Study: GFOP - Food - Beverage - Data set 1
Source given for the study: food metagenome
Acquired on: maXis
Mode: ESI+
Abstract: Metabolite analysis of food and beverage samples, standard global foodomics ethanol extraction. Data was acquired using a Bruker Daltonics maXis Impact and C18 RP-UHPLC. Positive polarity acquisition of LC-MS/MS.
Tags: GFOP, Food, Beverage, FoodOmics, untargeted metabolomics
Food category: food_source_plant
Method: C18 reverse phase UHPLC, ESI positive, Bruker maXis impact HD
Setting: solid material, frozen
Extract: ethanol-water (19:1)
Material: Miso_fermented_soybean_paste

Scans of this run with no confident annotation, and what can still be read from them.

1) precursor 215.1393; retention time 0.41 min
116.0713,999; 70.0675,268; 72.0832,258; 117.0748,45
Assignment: Ion formula C10H19N2O3+; adduct and structure open. Likely class: Carboxylic acids and derivatives. A better scan would help confirm this.
Peak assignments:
  116.0713 C5H10NO2+ (loss of C5H9NO)

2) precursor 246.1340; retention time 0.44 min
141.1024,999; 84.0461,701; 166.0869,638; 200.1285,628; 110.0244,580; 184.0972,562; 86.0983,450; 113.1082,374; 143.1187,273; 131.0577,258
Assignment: Ion C11H20NO5+, likely [M+H]+ of C11H19NO5; structure open.

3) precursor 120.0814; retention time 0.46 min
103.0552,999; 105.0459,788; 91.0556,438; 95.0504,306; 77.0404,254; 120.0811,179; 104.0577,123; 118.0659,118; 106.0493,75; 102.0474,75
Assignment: Ion formula C8H10N+; adduct and structure open. A better scan would help confirm this.

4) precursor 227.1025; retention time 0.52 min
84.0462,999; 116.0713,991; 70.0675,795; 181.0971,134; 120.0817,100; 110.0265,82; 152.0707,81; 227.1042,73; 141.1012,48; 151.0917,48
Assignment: Ion formula C10H15N2O4+; adduct and structure open. A better scan would help confirm this. Some main peaks are unassigned, so the spectrum may be mixed.

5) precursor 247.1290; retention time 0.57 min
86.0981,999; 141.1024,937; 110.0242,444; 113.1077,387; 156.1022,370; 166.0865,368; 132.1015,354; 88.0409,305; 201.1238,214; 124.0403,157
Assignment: Ion formula C10H19N2O5+; adduct and structure open. Likely class: Carboxylic acids and derivatives.
Peak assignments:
  201.1238 C9H17N2O3+ (loss of CH2O2)
  166.0865 C9H12NO2+ (loss of CH7NO3)
  156.1022 C8H14NO2+ (loss of C2H5NO3)
  141.1024 C7H13N2O+
  132.1015 C6H14NO2+
  124.0403 C6H6NO2+
  113.1077 C6H13N2+
  110.0242 C5H4NO2+

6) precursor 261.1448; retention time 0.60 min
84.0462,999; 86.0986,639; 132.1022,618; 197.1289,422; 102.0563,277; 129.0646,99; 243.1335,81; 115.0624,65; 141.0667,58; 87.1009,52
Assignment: Ion formula C11H21N2O5+; adduct and structure open. A better scan would help confirm this. Some main peaks are unassigned, so the spectrum may be mixed.

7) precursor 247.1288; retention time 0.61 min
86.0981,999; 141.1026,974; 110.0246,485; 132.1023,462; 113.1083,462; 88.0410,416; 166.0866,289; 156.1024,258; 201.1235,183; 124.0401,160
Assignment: Ion formula C10H19N2O5+; adduct and structure open. Likely class: Carboxylic acids and derivatives.
Peak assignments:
  201.1235 C9H17N2O3+ (loss of CH2O2)
  166.0866 C9H12NO2+ (loss of CH7NO3)
  156.1024 C8H14NO2+ (loss of C2H5NO3)
  141.1026 C7H13N2O+
  132.1023 C6H14NO2+
  124.0401 C6H6NO2+
  113.1083 C6H13N2+
  110.0246 C5H4NO2+

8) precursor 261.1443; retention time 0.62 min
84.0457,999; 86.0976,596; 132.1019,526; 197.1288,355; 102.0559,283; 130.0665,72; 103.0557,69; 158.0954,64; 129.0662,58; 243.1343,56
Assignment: Ion C11H21N2O5+, likely [M+H]+ of C11H20N2O5; structure open. A better scan would help confirm this.
Chance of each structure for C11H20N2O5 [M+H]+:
  gamma-Glutamylleucine, CC(C)CC(NC(=O)CCC(N)C(=O)O)C(=O)O (0.19)
  gamma-Glu-Ile, CCC(C)C(NC(=O)CCC(N)C(=O)O)C(=O)O (0.08)
  2-[[(4S)-4-amino-4-carboxybutanoyl]amino]hexanoic acid, CCCCC(NC(=O)CCC(N)C(=O)O)C(=O)O (0.04)
  Glu-Leu, CC(C)CC(NC(=O)C(N)CCC(=O)O)C(=O)O (0.04)
  not listed (0.65)
Peak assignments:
  243.1343 C11H19N2O4+ (loss of H2O)
  197.1288 C10H17N2O2+ (loss of CH2O2 + H2O)
  132.1019 C6H14NO2+
  130.0665 C9H8N+
  129.0662 C5H9N2O2+
  102.0559 C4H8NO2+
  86.0976 C5H12N+

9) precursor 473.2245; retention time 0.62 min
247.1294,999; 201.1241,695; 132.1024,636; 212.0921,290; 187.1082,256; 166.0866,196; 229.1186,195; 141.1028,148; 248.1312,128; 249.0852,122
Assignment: By mass alone: 141.1028 C7H13N2O+, 132.1024 C6H14NO2+. Tentative formulas, best first: C20H33N4O9+ (90% of fragment height). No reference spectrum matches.

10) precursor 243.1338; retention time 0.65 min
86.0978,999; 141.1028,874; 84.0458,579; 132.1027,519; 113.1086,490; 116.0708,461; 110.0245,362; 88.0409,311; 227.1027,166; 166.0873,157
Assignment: Ion formula C11H19N2O4+; adduct and structure open. Likely class: Carboxylic acids and derivatives.
Peak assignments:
  227.1027 C10H15N2O4+ (loss of CH4)
  166.0873 C9H12NO2+ (loss of C2H7NO2)
  141.1028 C7H13N2O+
  132.1027 C6H14NO2+
  116.0708 C5H10NO2+
  113.1086 C6H13N2+
  110.0245 C5H4NO2+

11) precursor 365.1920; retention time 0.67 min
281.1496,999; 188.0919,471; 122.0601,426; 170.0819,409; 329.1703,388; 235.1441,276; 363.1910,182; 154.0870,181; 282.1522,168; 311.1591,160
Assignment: Ion C15H29N2O8+, likely [M+H]+ of C15H28N2O8; structure open. Likely class: Carboxylic acids and derivatives.
Chance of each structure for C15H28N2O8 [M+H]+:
  CC(C)CC(NC(=O)C(C)NCC(=O)C(O)C(O)C(O)CO)C(=O)O (in silico) (0.08)
  CC(C)CC(NC(=O)C(C)NC(C=O)C(O)C(O)C(O)CO)C(=O)O (in silico) (0.04)
  not listed (0.88)
Peak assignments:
  281.1496 C14H21N2O4+ (loss of CH8O4)
  235.1441 C13H19N2O2+
  188.0919 C8H14NO4+
  170.0819 C8H12NO3+
  154.0870 C8H12NO2+
  122.0601 C7H8NO+

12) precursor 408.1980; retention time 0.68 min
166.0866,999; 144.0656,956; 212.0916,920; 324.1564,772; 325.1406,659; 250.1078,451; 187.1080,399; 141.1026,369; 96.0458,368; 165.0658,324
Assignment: Ion C16H30N3O9+, likely [M+H]+ of C16H29N3O9; structure open.
Peak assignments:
  325.1406 C15H21N2O6+ (loss of CH9NO3)
  324.1564 C15H22N3O5+ (loss of CH8O4)
  250.1078 C13H16NO4+
  212.0916 C10H14NO4+
  187.1080 C8H15N2O3+
  166.0866 C9H12NO2+
  165.0658 C8H9N2O2+
  144.0656 C6H10NO3+
  141.1026 C7H13N2O+

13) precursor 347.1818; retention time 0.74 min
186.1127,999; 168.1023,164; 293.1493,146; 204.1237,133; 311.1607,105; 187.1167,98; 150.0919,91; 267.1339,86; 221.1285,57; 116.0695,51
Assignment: Best ion formula, uncertain: C15H27N2O7+. This ion alone may not settle the call.
Peak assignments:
  311.1607 C15H23N2O5+ (loss of 2 H2O)
  267.1339 C13H19N2O4+ (loss of C2H8O3)
  221.1285 C12H17N2O2+
  204.1237 C9H18NO4+
  186.1127 C9H16NO3+
  168.1023 C9H14NO2+
  150.0919 C9H12NO+

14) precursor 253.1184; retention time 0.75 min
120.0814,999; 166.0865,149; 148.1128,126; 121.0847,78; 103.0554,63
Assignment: Tentatively Ser-phe, NC(CO)C(=O)NC(Cc1ccccc1)C(=O)O or a related isomer (C12H16N2O4, [M+H]+).
Chance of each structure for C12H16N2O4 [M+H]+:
  Ser-phe, NC(CO)C(=O)NC(Cc1ccccc1)C(=O)O (0.40)
  H-Phe-Ser-OH, NC(Cc1ccccc1)C(=O)NC(CO)C(=O)O (0.03)
  not listed (0.57)
Peak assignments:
  166.0865 C9H12NO2+ (loss of C3H5NO2)
  148.1128 C10H14N+
  120.0814 C8H10N+
  103.0554 C8H7+

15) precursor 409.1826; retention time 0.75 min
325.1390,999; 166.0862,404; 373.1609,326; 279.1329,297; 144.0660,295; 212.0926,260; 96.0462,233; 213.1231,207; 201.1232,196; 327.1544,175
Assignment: Best ion formula, uncertain: C16H29N2O10+.
Chance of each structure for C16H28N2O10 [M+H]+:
  CC(C)CC(NC(=O)C(CC(=O)O)NCC(=O)C(O)C(O)C(O)CO)C(=O)O (in silico) (0.06)
  N-(1-deoxyfructos-1-yl)-isoleucyl-aspartate, CCC(C)C(NCC1(O)OCC(O)C(O)C1O)C(=O)NC(CC(=O)O)C(=O)O (0.04)
  not listed (0.90)
Peak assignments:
  373.1609 C16H25N2O8+ (loss of 2 H2O)
  213.1231 C10H17N2O3+
  212.0926 C10H14NO4+
  201.1232 C9H17N2O3+
  166.0862 C9H12NO2+
  144.0660 C6H10NO3+

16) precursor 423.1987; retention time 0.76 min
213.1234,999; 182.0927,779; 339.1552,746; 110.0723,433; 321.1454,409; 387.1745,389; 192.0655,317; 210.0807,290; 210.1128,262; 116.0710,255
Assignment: Best ion formula, uncertain: C18H27N6O6+.
Peak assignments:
  339.1552 C16H23N2O6+ (loss of C2H4N4)
  321.1454 C16H21N2O5+
  213.1234 C10H17N2O3+
  210.1128 C11H16NO3+
  192.0655 C10H10NO3+
  182.0927 C8H12N3O2+
  116.0710 C5H10NO2+
  110.0723 C5H8N3+

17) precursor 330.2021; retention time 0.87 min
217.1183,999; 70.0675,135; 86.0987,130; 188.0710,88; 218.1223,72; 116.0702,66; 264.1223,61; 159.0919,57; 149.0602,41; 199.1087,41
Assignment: Tentatively Ile-Thr-Pro, CCC(C)C(N)C(=O)NC(C(=O)N1CCCC1C(=O)O)C(C)O or a related isomer (C15H27N3O5, [M+H]+). Likely class: Carboxylic acids and derivatives. A better scan would help confirm this.
Chance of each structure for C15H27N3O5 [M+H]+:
  Ile-Thr-Pro, CCC(C)C(N)C(=O)NC(C(=O)N1CCCC1C(=O)O)C(C)O (0.20)
  Leu-Thr-Pro, CC(C)CC(N)C(=O)NC(C(=O)N1CCCC1C(=O)O)C(C)O (0.10)
  not listed (0.70)
Peak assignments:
  217.1183 C9H17N2O4+
  199.1087 C9H15N2O3+
  159.0919 C10H11N2+
  149.0602 C9H9O2+
  116.0702 C5H10NO2+

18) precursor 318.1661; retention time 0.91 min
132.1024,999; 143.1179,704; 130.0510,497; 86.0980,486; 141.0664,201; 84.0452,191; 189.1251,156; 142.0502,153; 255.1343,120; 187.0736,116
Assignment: Best ion formula, uncertain: C13H24N3O6+. A better scan would help confirm this.
Peak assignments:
  255.1343 C12H19N2O4+ (loss of CH5NO2)
  143.1179 C7H15N2O+
  142.0502 C6H8NO3+
  141.0664 C6H9N2O2+
  132.1024 C6H14NO2+
  130.0510 C5H8NO3+
  84.0452 C4H6NO+

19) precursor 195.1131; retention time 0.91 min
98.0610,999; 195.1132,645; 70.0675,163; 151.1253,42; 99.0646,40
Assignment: Ion formula C10H15N2O2+; adduct and structure open. A better scan would help confirm this.
Peak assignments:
  195.1132 C10H15N2O2+ (precursor)
  98.0610 C5H8NO+ (loss of C5H7NO)

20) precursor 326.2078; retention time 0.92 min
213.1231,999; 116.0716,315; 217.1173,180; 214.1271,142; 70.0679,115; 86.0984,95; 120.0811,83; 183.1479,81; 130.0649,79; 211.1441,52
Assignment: Tentatively Ile-Pro-Pro, CCC(C)C(N)C(=O)N1CCCC1C(=O)N1CCCC1C(=O)O or a related isomer (C16H27N3O4, [M+H]+). Likely class: Polypeptides. A better scan would help confirm this.
Chance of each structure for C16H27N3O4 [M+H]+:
  Ile-Pro-Pro, CCC(C)C(N)C(=O)N1CCCC1C(=O)N1CCCC1C(=O)O (0.31)
  Leu-Pro-Pro, CC(C)CC(N)C(=O)N1CCCC1C(=O)N1CCCC1C(=O)O (0.27)
  not listed (0.42)
Peak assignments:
  213.1231 C10H17N2O3+
  211.1441 C11H19N2O2+
  130.0649 C9H8N+
  120.0811 C8H10N+
  116.0716 C5H10NO2+

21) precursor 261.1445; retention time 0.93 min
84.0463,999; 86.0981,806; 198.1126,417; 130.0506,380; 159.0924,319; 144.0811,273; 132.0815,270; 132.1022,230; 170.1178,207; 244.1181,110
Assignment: Ion formula C11H21N2O5+; adduct and structure open. Likely class: Carboxylic acids and derivatives.
Peak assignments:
  244.1181 C11H18NO5+ (loss of NH3)
  198.1126 C10H16NO3+ (loss of CH5NO2)
  170.1178 C9H16NO2+ (loss of C2H5NO3)
  159.0924 C10H11N2+
  144.0811 C10H10N+
  132.1022 C6H14NO2+
  132.0815 C9H10N+
  130.0506 C5H8NO3+

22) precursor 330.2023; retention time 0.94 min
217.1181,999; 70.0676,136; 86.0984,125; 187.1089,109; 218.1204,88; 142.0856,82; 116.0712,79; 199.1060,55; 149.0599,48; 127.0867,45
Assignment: Tentatively Ile-Pro-Thr, CCC(C)C(N)C(=O)N1CCCC1C(=O)NC(C(=O)O)C(C)O or a related isomer (C15H27N3O5, [M+H]+).
Chance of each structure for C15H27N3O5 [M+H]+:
  Ile-Pro-Thr, CCC(C)C(N)C(=O)N1CCCC1C(=O)NC(C(=O)O)C(C)O (0.17)
  Leu-Pro-Thr, CC(C)CC(N)C(=O)N1CCCC1C(=O)NC(C(=O)O)C(C)O (0.04)
  not listed (0.79)
Peak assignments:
  217.1181 C9H17N2O4+
  187.1089 C8H15N2O3+
  149.0599 C9H9O2+
  127.0867 C6H11N2O+
  116.0712 C5H10NO2+

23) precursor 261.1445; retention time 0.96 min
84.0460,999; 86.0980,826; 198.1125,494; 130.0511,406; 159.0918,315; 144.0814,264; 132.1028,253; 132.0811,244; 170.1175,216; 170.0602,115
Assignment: Ion formula C11H21N2O5+; adduct and structure open. Likely class: Carboxylic acids and derivatives. A better scan would help confirm this.
Peak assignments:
  198.1125 C10H16NO3+ (loss of CH5NO2)
  170.1175 C9H16NO2+ (loss of C2H5NO3)
  159.0918 C10H11N2+
  144.0814 C10H10N+
  132.1028 C6H14NO2+
  132.0811 C9H10N+
  130.0511 C5H8NO3+

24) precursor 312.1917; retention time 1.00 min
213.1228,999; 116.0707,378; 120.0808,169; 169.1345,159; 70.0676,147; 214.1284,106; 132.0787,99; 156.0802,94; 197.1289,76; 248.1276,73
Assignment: Best ion formula, uncertain: C15H26N3O4+. A better scan would help confirm this.

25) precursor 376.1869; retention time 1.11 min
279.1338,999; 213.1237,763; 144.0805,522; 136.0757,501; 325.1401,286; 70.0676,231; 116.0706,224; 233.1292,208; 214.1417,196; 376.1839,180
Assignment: Best ion formula, uncertain: C19H26N3O5+.
Chance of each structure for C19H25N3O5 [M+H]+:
  Tyr-Pro-Pro, NC(Cc1ccc(O)cc1)C(=O)N1CCCC1C(=O)N1CCCC1C(=O)O (0.16)
  Pro-Tyr-Pro, O=C(NC(Cc1ccc(O)cc1)C(=O)N1CCCC1C(=O)O)C1CCCN1 (0.09)
  NC(Cc1cccc(O)c1)C(=O)N1CCCC1C(=O)N1CCCC1C(=O)O (in silico) (0.03)
  not listed (0.72)
Peak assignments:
  376.1839 C19H26N3O5+ (precursor)
  279.1338 C14H19N2O4+ (loss of C5H7NO)
  233.1292 C13H17N2O2+
  213.1237 C10H17N2O3+
  144.0805 C10H10N+
  136.0757 C8H10NO+
  116.0706 C5H10NO2+

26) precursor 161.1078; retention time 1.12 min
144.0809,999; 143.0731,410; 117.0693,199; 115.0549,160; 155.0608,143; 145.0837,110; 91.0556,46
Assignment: Likely Tryptamine, NCCc1c[nH]c2ccccc12 (C10H12N2, [M+H]+). Likely class: Indoles and derivatives.
Chance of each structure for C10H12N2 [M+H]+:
  Tryptamine, NCCc1c[nH]c2ccccc12 (0.83)
  not listed (0.17)
Peak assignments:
  144.0809 C10H10N+ (loss of NH3)
  143.0731 C10H9N+•
  117.0693 C9H9+ (loss of CH4N2)
  115.0549 C9H7+ (loss of CH6N2)

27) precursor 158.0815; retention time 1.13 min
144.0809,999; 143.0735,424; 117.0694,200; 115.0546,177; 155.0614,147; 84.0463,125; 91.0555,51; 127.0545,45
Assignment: Best ion formula, uncertain: C7H12NO3+. A better scan would help confirm this. Some main peaks are unassigned, so the spectrum may be mixed.

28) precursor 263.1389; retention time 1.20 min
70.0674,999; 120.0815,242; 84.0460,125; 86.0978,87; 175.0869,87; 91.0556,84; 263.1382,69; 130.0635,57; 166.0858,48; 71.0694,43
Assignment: Ion formula C14H19N2O3+; adduct and structure open. A better scan would help confirm this. Some main peaks are unassigned, so the spectrum may be mixed.

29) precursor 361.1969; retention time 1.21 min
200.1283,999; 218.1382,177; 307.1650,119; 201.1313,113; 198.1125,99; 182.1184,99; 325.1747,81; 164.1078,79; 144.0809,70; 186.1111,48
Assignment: Ion C16H29N2O7+, likely [M+H]+ of C16H28N2O7; structure open.
Peak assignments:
  307.1650 C16H23N2O4+ (loss of 3 H2O)
  200.1283 C10H18NO3+
  198.1125 C10H16NO3+
  182.1184 C10H16NO2+
  164.1078 C10H14NO+
  144.0809 C10H10N+

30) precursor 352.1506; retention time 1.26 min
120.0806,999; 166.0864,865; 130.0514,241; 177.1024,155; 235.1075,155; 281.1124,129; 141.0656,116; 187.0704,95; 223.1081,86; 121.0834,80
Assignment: Tentatively Glu-Gly-Phe, NC(CCC(=O)O)C(=O)NCC(=O)NC(Cc1ccccc1)C(=O)O or a related isomer (C16H21N3O6, [M+H]+).
Chance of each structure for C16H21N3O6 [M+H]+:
  Glu-Gly-Phe, NC(CCC(=O)O)C(=O)NCC(=O)NC(Cc1ccccc1)C(=O)O (0.22)
  NC(CCC(=O)NCC(=O)NC(Cc1ccccc1)C(=O)O)C(=O)O (in silico) (0.06)
  not listed (0.72)
Peak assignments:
  235.1075 C12H15N2O3+
  223.1081 C11H15N2O3+
  177.1024 C10H13N2O+
  166.0864 C9H12NO2+
  141.0656 C6H9N2O2+
  120.0806 C8H10N+

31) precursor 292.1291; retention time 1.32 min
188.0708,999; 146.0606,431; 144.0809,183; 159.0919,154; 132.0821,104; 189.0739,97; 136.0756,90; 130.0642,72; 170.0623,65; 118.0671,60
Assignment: Tentatively NC(CO)C(=O)NC(Cc1c[nH]c2ccccc12)C(=O)O or a related isomer (C14H17N3O4, [M+H]+). Likely class: Carboxylic acids and derivatives.
Chance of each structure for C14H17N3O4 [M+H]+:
  NC(CO)C(=O)NC(Cc1c[nH]c2ccccc12)C(=O)O (0.68)
  not listed (0.32)
Peak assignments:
  188.0708 C11H10NO2+
  159.0919 C10H11N2+
  146.0606 C9H8NO+
  144.0809 C10H10N+
  136.0756 C8H10NO+
  132.0821 C9H10N+

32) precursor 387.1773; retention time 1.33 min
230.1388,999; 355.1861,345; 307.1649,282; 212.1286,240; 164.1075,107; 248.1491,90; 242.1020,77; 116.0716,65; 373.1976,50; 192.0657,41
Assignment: By mass alone: 164.1075 C10H14NO+, 116.0716 C5H10NO2+. Formula: undetermined. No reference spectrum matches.

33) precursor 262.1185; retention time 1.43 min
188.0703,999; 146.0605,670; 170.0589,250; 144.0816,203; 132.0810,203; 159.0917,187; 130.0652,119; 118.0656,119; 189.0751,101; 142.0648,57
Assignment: [M+H]+ of C13H15N3O3; probably Glycyl-tryptophan, NCC(=O)NC(Cc1c[nH]c2ccccc12)C(=O)O or a near isomer. Likely class: Carboxylic acids and derivatives.
Chance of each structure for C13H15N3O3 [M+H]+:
  Glycyl-tryptophan, NCC(=O)NC(Cc1c[nH]c2ccccc12)C(=O)O (0.71)
  not listed (0.29)
Peak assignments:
  188.0703 C11H10NO2+ (loss of C2H6N2O)
  159.0917 C10H11N2+
  146.0605 C9H8NO+
  144.0816 C10H10N+
  142.0648 C10H8N+
  132.0810 C9H10N+
  130.0652 C9H8N+
  118.0656 C8H8N+

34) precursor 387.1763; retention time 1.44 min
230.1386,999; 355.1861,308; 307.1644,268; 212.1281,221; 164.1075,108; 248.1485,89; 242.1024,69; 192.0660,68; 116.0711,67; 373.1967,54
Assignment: By mass alone: 164.1075 C10H14NO+, 116.0711 C5H10NO2+. Tentative formulas, best first: C17H27N2O8+ (80% of fragment height). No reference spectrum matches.
